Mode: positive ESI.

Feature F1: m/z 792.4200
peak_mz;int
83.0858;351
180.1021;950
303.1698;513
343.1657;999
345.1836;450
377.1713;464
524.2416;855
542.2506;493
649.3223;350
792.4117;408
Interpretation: Fragments with one fitting formula: 83.0858 C6H11+. No confident formula. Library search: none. It comes off at 196 s.

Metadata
Species: Homo sapiens
Acquired on: Q Exactive
Preparation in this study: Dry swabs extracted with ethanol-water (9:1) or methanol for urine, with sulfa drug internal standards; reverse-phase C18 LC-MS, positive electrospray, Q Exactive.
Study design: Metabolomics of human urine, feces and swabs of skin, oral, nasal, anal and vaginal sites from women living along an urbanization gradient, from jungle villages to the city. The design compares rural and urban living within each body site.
Extract: ethanol-water (9:1)
Clinical group: healthy
Method: C18 positive ESI, Q Exactive
Material: feces
Title: Amerindians UrbanizationGradient
Tags: feces, urine, skin, urban
